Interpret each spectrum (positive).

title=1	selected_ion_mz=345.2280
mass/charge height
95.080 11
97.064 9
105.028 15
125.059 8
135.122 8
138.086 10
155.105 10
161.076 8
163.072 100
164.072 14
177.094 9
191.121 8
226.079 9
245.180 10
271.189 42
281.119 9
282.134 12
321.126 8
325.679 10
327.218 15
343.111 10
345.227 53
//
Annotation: Ion formula probably C18H33O6+. This spectrum alone may not be enough to confirm it. Some main peaks are unassigned, so the spectrum may be mixed. Retention time: 3.5 min.

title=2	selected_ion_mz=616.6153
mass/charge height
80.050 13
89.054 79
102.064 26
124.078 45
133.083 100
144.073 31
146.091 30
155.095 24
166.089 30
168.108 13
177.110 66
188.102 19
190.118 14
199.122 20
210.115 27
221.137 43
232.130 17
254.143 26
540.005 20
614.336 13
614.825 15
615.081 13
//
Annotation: By mass alone: 102.064 C3H8N3O+, 80.050 C5H6N+. No formula scored well. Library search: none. Retention time: 3.3 min.

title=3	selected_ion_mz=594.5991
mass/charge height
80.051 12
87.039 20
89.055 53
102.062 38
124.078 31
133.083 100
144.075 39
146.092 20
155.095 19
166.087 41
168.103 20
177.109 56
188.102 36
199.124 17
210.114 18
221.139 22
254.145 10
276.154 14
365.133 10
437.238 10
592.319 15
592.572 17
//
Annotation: By mass alone: 144.075 C5H10N3O2+, 80.051 C5H6N+. No formula scored well. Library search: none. Retention time: 3.3 min.

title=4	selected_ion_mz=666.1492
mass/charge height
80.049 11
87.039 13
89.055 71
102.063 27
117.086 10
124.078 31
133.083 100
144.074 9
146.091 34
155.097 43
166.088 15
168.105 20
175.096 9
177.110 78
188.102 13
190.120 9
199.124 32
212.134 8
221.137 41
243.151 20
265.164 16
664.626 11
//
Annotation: By mass alone: 144.074 C5H10N3O2+, 80.049 C5H6N+. No formula scored well. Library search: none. Retention time: 3.3 min.

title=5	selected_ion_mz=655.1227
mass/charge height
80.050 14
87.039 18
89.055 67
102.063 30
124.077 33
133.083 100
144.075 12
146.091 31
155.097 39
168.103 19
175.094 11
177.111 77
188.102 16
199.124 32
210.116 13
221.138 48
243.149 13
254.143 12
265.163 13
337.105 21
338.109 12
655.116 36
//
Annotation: By mass alone: 144.075 C5H10N3O2+, 80.050 C5H6N+. No formula scored well. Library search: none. Retention time: 3.3 min.

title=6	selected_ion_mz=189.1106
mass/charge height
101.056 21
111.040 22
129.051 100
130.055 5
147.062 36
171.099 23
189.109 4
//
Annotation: Mass differences fit H2O to 171.099, C3H6 to 147.062. No formula scored well. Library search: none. Retention time: 4.1 min.

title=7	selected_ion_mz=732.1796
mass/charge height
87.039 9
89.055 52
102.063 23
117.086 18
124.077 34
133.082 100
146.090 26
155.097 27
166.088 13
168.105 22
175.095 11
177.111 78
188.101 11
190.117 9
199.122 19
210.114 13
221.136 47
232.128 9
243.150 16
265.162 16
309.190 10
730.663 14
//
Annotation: By mass alone: 146.090 C5H12N3O2+. No formula scored well. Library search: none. Retention time: 3.3 min.

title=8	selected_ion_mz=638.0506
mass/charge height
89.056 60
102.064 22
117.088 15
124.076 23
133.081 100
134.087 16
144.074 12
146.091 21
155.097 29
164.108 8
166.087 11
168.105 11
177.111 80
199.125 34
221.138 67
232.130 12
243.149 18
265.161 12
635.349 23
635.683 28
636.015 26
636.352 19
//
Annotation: By mass alone: 124.076 C7H10NO+, 102.064 C3H8N3O+. No formula scored well. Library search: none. Retention time: 3.2 min.

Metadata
Organism or sample type: Homo sapiens
Instrument: maXis
Clinical group: healthy
Material: skin
Project: DrugMetabolism
Keywords: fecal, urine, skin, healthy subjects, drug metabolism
